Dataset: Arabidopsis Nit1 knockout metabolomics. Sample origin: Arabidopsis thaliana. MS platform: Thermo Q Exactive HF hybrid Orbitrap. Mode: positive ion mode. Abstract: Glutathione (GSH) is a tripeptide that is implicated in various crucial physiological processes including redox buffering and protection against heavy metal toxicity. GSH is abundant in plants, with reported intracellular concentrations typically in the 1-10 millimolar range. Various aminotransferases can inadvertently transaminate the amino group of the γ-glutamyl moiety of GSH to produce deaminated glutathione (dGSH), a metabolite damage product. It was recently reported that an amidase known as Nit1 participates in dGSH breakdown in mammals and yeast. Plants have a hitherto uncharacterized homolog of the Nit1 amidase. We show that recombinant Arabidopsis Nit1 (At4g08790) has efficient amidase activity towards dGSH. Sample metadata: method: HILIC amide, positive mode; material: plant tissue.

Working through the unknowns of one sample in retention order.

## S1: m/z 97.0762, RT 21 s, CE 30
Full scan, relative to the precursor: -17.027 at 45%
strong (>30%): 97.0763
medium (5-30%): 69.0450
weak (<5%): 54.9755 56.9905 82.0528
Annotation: Likely formula C5H8N2 ([M+H]+, ion C5H9N2+).
Chance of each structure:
  2-ethyl-1H-imidazole, CCc1ncc[nH]1 as [M+H]+ 0.27
  5-ethyl-1H-imidazole, CCc1cnc[nH]1 as [M+H]+ 0.14
  1,3-dimethylimidazolium, Cn1cc[n+](C)c1 as [M]+ 0.05
  none of these 0.54
Assigned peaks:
  97.0763 C5H9N2+ (precursor)
  69.0450 C3H5N2+ (C2H4 lost)

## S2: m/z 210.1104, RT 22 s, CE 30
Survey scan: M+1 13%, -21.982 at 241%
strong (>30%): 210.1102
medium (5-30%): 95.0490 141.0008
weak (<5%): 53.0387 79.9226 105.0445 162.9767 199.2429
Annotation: Ion formula probably C9H17NNaO3+. Another ion of the same compound would help confirm this.

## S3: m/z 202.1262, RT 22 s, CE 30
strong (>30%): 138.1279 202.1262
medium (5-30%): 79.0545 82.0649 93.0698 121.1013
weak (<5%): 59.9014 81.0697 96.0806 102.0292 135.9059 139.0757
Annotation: Likely 9-methanesulfinylnonanenitrile, C[S+]([O-])CCCCCCCCC#N or a close isomer (C10H19NOS, [M+H]+). Likely class: Sulfoxides.
Chance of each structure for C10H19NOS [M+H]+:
  9-methanesulfinylnonanenitrile, C[S+]([O-])CCCCCCCCC#N 0.45
  none of these 0.55
Assigned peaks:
  202.1262 C10H20NOS+ (precursor)
  138.1279 C9H16N+ (CH4OS lost)
  121.1013 C9H13+ (CH7NOS lost)
  96.0806 C6H10N+
  93.0698 C7H9+
  82.0649 C5H8N+
  81.0697 C6H9+
  79.0545 C6H7+

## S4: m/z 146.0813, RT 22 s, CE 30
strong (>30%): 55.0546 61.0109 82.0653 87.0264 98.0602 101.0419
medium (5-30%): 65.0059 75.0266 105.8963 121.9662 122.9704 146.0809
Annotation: The ion is C6H12NO3+. The spectrum may be mixed.

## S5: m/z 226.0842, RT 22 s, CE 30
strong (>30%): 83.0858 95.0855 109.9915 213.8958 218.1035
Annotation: The ion is C9H17KNO3+. Another ion of the same compound would help confirm this.

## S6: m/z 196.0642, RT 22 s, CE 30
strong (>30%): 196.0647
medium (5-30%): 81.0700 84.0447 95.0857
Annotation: Likely formula C6H13NO4S ([M+H]+, ion C6H14NO4S+). A better scan would help confirm this. The spectrum may be mixed.
Chance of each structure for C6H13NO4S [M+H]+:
  MES, O=S(=O)(O)CCN1CCOCC1 0.10
  none of these 0.90
Assigned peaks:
  196.0647 C6H14NO4S+ (precursor)
  84.0447 C4H6NO+
  81.0700 C6H9+

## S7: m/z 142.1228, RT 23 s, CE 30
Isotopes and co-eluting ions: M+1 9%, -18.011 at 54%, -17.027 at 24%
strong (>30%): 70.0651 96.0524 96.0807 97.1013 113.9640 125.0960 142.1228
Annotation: Likely formula C8H15NO ([M+H]+, ion C8H16NO+).
Assigned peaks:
  142.1228 C8H16NO+ (precursor)
  125.0960 C8H13O+ (NH3 lost)
  97.1013 C7H13+ (CH3NO lost)
  96.0807 C6H10N+ (C2H6O lost)
  70.0651 C4H8N+ (C4H8O lost)

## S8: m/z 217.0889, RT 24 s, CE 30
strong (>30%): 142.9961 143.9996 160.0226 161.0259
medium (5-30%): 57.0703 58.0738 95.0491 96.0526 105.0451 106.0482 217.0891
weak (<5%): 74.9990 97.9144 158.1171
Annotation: Reads as magnesium adduct ion (MgC4H16N3O4Na+).

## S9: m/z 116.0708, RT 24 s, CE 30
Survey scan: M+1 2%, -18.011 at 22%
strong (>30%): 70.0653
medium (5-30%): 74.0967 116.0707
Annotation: Likely Proline, O=C(O)C1CCCN1 or a close isomer (C5H9NO2, [M+H]+). Likely class: Carboxylic acids and derivatives.
Chance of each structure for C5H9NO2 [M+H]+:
  Proline, O=C(O)C1CCCN1 0.43
  2-(prop-1-enylamino)acetic acid, CC=CNCC(=O)O 0.03
  none of these 0.54
Assigned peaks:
  116.0707 C5H10NO2+ (precursor)
  70.0653 C4H8N+ (CH2O2 lost)

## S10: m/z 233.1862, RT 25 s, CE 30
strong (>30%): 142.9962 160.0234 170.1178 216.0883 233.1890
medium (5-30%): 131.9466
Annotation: Ion formula probably C11H25N2O3+. Much of the strong signal is not assigned to this ion. The spectrum may be mixed.

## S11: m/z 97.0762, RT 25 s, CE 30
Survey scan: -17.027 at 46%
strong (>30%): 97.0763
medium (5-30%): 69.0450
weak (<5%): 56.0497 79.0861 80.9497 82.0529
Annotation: Likely formula C5H8N2 ([M+H]+, ion C5H9N2+).
Chance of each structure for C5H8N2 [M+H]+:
  1,2-diazacyclohepta-2,3-diene, C1=CCCCNN=1 0.08
  5-ethyl-1H-imidazole, CCc1cnc[nH]1 0.05
  2-ethyl-1H-imidazole, CCc1ncc[nH]1 0.04
  none of these 0.83
Assigned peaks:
  97.0763 C5H9N2+ (precursor)
  69.0450 C3H5N2+ (C2H4 lost)
  56.0497 C3H6N+ (C2H3N lost)

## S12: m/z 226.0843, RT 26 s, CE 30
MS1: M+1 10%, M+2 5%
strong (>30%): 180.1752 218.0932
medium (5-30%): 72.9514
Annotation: The ion is C9H17KNO3+. Another ion of the same compound would help confirm this.

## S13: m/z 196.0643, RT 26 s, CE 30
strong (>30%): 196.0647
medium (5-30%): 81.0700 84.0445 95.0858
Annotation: Likely formula C6H13NO4S ([M+H]+, ion C6H14NO4S+). A better scan would help confirm this. The spectrum may be mixed.
Chance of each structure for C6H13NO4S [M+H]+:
  MES, O=S(=O)(O)CCN1CCOCC1 0.10
  none of these 0.90
Assigned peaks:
  196.0647 C6H14NO4S+ (precursor)
  84.0445 C4H6NO+
  81.0700 C6H9+

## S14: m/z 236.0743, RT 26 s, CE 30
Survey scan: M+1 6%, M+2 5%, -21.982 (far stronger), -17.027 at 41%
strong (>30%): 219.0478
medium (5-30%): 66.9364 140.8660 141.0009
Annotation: Ion formula probably C12H14NO2S+.
Assigned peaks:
  219.0478 C12H11O2S+ (NH3 lost)
  141.0009 C6H5O2S+ (C6H9N lost)

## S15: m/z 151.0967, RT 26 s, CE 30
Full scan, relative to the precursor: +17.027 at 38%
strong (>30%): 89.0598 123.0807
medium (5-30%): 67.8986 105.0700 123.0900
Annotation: Tentatively Triethylene glycol, OCCOCCOCCO (C6H14O4, [M+H]+). Likely class: Organooxygen compounds.
Chance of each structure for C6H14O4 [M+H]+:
  Triethylene glycol, OCCOCCOCCO 0.67
  none of these 0.33
Assigned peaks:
  89.0598 C4H9O2+ (C2H6O2 lost)

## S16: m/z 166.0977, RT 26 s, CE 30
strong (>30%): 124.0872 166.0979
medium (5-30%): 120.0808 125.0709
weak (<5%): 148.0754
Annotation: Likely formula C8H11N3O ([M+H]+, ion C8H12N3O+).
Assigned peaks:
  166.0979 C8H12N3O+ (precursor)
  125.0709 C6H9N2O+ (C2H3N lost)
  124.0872 C6H10N3+ (C2H2O lost)

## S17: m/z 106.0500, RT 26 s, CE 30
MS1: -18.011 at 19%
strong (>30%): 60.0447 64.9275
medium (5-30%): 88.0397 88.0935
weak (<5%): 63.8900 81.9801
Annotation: Likely formula C3H7NO3 ([M+H]+, ion C3H8NO3+). Likely class: Carboxylic acids and derivatives. A better scan would help confirm this.
Chance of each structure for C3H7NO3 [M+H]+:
  SERINE, NC(CO)C(=O)O 0.32
  [(1S)-1-carboxyethyl]-oxidoazanium, CC([NH2+][O-])C(=O)O 0.05
  Isoserine, NCC(O)C(=O)O 0.05
  none of these 0.58
Assigned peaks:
  88.0397 C3H6NO2+ (H2O lost)
  60.0447 C2H6NO+ (CH2O2 lost)

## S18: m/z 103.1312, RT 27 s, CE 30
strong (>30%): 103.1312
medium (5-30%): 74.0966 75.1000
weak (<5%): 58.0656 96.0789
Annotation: The ion is C6H16N+. What was isolated is the M+1 isotope of that ion.

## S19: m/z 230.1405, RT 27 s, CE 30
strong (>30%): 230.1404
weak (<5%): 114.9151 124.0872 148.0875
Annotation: The ion is C12H16N5+. Likely class: Diazines. A better scan would help confirm this.
Assigned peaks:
  230.1404 C12H16N5+ (precursor)
  148.0875 C8H10N3+ (C4H6N2 lost)
  124.0872 C6H10N3+
